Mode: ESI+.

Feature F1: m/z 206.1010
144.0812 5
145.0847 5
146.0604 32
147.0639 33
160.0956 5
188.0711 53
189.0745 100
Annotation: Neutral losses: NH3 to 189.0745. Composition C11H13N2O2+; not identified further. What was isolated is the M+1 isotope of that ion. tR 9.1 min.

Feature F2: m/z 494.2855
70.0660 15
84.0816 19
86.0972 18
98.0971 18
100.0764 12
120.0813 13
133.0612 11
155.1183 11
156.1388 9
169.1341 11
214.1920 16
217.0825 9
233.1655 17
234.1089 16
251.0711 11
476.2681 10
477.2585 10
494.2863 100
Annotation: Tentative composition C28H37N4O4+. What was isolated is the M+1 isotope of that ion. Confidence 0.52. tR 9.0 min.

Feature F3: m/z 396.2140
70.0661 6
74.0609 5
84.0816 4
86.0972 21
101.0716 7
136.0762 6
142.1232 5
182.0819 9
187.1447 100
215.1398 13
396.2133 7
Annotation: C19H30N3O6+; most likely C19H29N3O6 as [M+H]+. No structure assigned. Class: Polypeptides. Confidence 1.00. tR 9.1 min.
Possible structures for C19H29N3O6 [M+H]+ (probability): Thr-Leu-Tyr, CC(C)CC(NC(=O)C(N)C(C)O)C(=O)NC(Cc1ccc(O)cc1)C(=O)O (27%) | Thr-Ile-Tyr, CCC(C)C(NC(=O)C(N)C(C)O)C(=O)NC(Cc1ccc(O)cc1)C(=O)O (11%) | other (62%)

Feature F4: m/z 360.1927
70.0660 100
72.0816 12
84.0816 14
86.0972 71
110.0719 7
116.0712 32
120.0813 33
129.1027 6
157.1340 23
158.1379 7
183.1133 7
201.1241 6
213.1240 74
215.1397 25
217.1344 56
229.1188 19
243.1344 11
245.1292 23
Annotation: Tentatively Phe-Pro-Pro, NC(Cc1ccccc1)C(=O)N1CCCC1C(=O)N1CCCC1C(=O)O or a related isomer (C19H25N3O4, [M+H]+). Class: Polypeptides. Confidence 0.70. tR 9.1 min.
Possible structures for C19H25N3O4 [M+H]+ (probability): Phe-Pro-Pro, NC(Cc1ccccc1)C(=O)N1CCCC1C(=O)N1CCCC1C(=O)O (70%) | other (30%)

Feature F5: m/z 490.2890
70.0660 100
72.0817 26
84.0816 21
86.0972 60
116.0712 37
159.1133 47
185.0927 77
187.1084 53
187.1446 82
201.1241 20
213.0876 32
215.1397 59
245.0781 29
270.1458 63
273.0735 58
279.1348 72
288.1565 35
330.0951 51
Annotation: C21H40N5O8+; most likely C21H39N5O8 as [M+H]+. No structure assigned. A better scan would help confirm this. Confidence 0.76. tR 9.0 min.

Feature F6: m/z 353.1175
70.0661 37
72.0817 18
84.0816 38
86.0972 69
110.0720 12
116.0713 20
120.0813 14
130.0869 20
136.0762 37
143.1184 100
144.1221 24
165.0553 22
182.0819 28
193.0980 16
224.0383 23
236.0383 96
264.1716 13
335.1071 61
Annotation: Neutral losses: H2O to 335.1071. Low-mass fragments fit 86.0972 C5H12N+, 84.0816 C5H10N+, 70.0661 C4H8N+. Often a marker: 86.0972 (leucine or isoleucine immonium), 84.0816 (lysine or pipecolate immonium), 70.0661 (proline immonium); isomers are possible. Tentative formulas, best first: C16H21N2O5S+ 0.71. If right, neutral C16H20N2O5S, [M+H]+. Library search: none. tR 9.2 min.

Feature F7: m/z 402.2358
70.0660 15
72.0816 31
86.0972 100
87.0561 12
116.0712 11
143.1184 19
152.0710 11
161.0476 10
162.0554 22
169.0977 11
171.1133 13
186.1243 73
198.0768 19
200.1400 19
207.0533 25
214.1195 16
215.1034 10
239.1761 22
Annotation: Tentative composition C17H32N5O6+. Confidence 0.81. tR 9.2 min.

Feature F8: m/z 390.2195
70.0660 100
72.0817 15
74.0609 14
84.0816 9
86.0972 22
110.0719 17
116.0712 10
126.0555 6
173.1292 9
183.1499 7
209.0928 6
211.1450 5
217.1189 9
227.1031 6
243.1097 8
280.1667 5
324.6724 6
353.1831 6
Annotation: Low-mass fragments fit 110.0719 C5H8N3+, 86.0972 C5H12N+, 70.0660 C4H8N+. Often a marker: 110.0719 (histidine immonium), 86.0972 (leucine or isoleucine immonium), 70.0660 (proline immonium); isomers are possible. Formula: undetermined. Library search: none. tR 9.0 min.

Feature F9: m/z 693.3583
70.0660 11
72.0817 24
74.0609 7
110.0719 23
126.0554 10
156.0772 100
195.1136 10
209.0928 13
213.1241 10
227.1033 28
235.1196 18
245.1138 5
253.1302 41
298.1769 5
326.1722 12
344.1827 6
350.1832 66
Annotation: Tentative composition C31H49N8O10+. Confidence 0.82. tR 9.0 min.

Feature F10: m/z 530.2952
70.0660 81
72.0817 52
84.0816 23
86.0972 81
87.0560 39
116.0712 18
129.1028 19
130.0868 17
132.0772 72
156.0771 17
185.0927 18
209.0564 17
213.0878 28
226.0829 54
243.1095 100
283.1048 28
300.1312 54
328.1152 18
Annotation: Tentative composition C22H40N7O8+. This spectrum alone may not be enough to confirm it. Confidence 0.61. tR 9.1 min.

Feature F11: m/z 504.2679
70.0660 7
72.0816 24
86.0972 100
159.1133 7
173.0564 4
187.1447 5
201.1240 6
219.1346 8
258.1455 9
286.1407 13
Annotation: C21H38N5O9+; most likely C21H37N5O9 as [M+H]+. No structure assigned. A better scan would help confirm this. Confidence 0.86. tR 9.2 min.

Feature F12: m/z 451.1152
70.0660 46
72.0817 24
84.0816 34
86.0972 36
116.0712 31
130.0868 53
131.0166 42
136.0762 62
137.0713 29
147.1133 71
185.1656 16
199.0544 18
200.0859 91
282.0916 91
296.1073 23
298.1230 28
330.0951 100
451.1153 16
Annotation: Tentative composition C16H27N4O5S3+. Confidence 0.60. tR 9.2 min.

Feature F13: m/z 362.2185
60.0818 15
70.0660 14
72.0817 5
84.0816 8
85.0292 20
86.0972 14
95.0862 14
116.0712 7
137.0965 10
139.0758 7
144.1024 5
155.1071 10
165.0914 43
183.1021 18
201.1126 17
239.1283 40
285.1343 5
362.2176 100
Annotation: Likely the lipid CAR 10:1;O3 (C17H31NO7, [M+H]+). Confidence 0.87. tR 9.0 min.

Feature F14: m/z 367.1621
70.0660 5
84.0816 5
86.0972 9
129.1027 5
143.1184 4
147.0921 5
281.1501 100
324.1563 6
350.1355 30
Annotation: Neutral losses: NH3 to 350.1355. Tentative composition C16H23N4O6+. Confidence 0.81. tR 9.0 min.

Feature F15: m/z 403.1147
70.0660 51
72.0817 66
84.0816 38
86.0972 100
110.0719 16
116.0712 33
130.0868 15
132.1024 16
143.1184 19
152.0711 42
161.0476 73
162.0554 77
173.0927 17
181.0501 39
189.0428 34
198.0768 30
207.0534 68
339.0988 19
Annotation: Neutral losses: CH2O2 + H2O to 339.0988. Low-mass fragments fit 86.0972 C5H12N+, 72.0817 C4H10N+, 70.0660 C4H8N+. Often a marker: 86.0972 (leucine or isoleucine immonium), 70.0660 (proline immonium); isomers are possible. Tentative formulas, best first: C19H19N2O8+ 0.84. If right, neutral C19H18N2O8, [M+H]+. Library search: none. tR 9.1 min.

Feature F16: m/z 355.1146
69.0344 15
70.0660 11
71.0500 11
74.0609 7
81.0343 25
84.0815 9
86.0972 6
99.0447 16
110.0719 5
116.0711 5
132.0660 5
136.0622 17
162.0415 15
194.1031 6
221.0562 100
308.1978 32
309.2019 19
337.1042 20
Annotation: Neutral losses: H2O to 337.1042. Low-mass fragments fit 99.0447 C5H7O2+, 81.0343 C5H5O+, 69.0344 C4H5O+. Formula: undetermined. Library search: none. tR 9.1 min.

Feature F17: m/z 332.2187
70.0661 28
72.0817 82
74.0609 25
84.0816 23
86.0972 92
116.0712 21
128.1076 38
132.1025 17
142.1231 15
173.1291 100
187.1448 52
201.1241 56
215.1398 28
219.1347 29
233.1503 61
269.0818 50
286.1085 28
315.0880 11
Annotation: C15H30N3O5+; most likely C15H29N3O5 as [M+H]+. No structure assigned. Confidence 0.94. tR 9.1 min.
Possible structures for C15H29N3O5 [M+H]+ (probability): Thr-Val-Leu, CC(C)CC(NC(=O)C(NC(=O)C(N)C(C)O)C(C)C)C(=O)O (20%) | Thr-Val-Ile, CCC(C)C(NC(=O)C(NC(=O)C(N)C(C)O)C(C)C)C(=O)O (14%) | other (66%)

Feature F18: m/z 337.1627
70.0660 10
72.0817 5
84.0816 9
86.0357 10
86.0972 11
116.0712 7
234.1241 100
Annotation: Likely metal adduct ion. Confidence 0.54. tR 9.0 min.

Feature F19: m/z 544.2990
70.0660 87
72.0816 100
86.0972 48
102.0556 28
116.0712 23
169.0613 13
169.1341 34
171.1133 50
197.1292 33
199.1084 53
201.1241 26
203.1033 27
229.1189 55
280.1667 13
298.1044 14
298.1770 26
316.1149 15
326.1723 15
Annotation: Tentative composition C24H42N5O9+. A better scan would help confirm this. Confidence 0.76. tR 9.1 min.

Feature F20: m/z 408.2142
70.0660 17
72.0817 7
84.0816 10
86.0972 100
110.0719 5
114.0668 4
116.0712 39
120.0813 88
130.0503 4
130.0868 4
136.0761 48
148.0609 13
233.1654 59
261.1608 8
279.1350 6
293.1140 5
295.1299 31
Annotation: Tentatively Leu-Phe-Glu, CC(C)CC(N)C(=O)NC(Cc1ccccc1)C(=O)NC(CCC(=O)O)C(=O)O or a related isomer (C20H29N3O6, [M+H]+). Class: Polypeptides. Confidence 0.52. tR 9.2 min.
Possible structures for C20H29N3O6 [M+H]+ (probability): Ile-Phe-Glu, CCC(C)C(N)C(=O)NC(Cc1ccccc1)C(=O)NC(CCC(=O)O)C(=O)O (17%) | Leu-Phe-Glu, CC(C)CC(N)C(=O)NC(Cc1ccccc1)C(=O)NC(CCC(=O)O)C(=O)O (12%) | other (71%)

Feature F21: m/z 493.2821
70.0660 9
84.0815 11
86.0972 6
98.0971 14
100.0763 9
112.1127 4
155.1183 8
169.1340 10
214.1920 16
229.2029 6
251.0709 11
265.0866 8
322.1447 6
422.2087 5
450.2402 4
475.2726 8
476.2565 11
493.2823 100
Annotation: Neutral losses: NH3 to 476.2565, H2O to 475.2726. Tentatively O=C1C2c3cc(ccc3OC2c2ccc(O)cc2)C2CC(O)=NCCCN1CCCCNCCCN2 or a related isomer (C28H36N4O4, [M+H]+). Confidence 0.51. tR 9.0 min.
Possible structures for C28H36N4O4 [M+H]+ (probability): O=C1C2c3cc(ccc3OC2c2ccc(O)cc2)C2CC(O)=NCCCN1CCCCNCCCN2 (33%) | O=C1CC2NCCCNCCCCN(CCCN1)C(=O)C=Cc1ccc(O)c(c1)Oc1ccc2cc1 (13%) | O=C1CC2NCCCNCCCCN(CCCN1)C(=O)C1c3c(cccc32)OC1c1ccc(O)cc1 (5%) | other (49%)

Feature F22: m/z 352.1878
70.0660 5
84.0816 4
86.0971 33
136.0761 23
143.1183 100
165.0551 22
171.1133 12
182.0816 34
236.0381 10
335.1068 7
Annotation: Tentatively Gly-Ile-Tyr, CCC(C)C(NC(=O)CN)C(=O)NC(Cc1ccc(O)cc1)C(=O)O or a related isomer (C17H25N3O5, [M+H]+). Confidence 0.52. tR 9.1 min.
Possible structures for C17H25N3O5 [M+H]+ (probability): Gly-Leu-Tyr, CC(C)CC(NC(=O)CN)C(=O)NC(Cc1ccc(O)cc1)C(=O)O (20%) | Gly-Ile-Tyr, CCC(C)C(NC(=O)CN)C(=O)NC(Cc1ccc(O)cc1)C(=O)O (12%) | other (68%)

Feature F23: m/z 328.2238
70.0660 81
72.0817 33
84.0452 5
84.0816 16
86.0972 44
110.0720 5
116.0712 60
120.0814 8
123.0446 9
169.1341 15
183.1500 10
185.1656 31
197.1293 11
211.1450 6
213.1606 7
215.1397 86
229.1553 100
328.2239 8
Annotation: Tentatively Leu-Val-Pro, CC(C)CC(N)C(=O)NC(C(=O)N1CCCC1C(=O)O)C(C)C or a related isomer (C16H29N3O4, [M+H]+). Class: Carboxylic acids and derivatives. Confidence 0.51. tR 9.1 min.
Possible structures for C16H29N3O4 [M+H]+ (probability): Ile-Val-Pro, CCC(C)C(N)C(=O)NC(C(=O)N1CCCC1C(=O)O)C(C)C (14%) | Leu-Val-Pro, CC(C)CC(N)C(=O)NC(C(=O)N1CCCC1C(=O)O)C(C)C (6%) | Val-Ile-Pro, CCC(C)C(NC(=O)C(N)C(C)C)C(=O)N1CCCC1C(=O)O (6%) | other (74%)

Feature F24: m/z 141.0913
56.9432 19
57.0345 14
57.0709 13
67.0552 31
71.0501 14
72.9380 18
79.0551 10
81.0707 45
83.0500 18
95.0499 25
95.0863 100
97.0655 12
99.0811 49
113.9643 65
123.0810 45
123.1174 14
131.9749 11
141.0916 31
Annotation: Neutral losses: H2O to 123.0810, C2H2O to 99.0811, CH2O2 to 95.0863, C2H4O2 to 81.0707. C8H13O2+; most likely C8H12O2 as [M+H]+. No structure assigned. Confidence 0.81. tR 9.1 min.

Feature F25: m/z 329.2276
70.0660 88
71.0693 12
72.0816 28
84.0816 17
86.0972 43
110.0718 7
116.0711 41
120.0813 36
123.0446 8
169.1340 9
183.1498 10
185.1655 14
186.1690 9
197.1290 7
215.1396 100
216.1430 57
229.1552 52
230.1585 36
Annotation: Low-mass fragments fit 116.0711 C5H10NO2+, 86.0972 C5H12N+, 70.0660 C4H8N+. Often a marker: 86.0972 (leucine or isoleucine immonium), 70.0660 (proline immonium); isomers are possible. Formula: undetermined. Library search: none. tR 9.0 min.

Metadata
Organism: Mus musculus
Instrument: Q-Exactive
Study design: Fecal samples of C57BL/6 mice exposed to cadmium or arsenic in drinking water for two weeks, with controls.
Material: feces
Medium: drinking water
Time: 2 weeks exposure
Strain: C57BL/6
Method: nanoLC Q-Exactive positive DDA
Study: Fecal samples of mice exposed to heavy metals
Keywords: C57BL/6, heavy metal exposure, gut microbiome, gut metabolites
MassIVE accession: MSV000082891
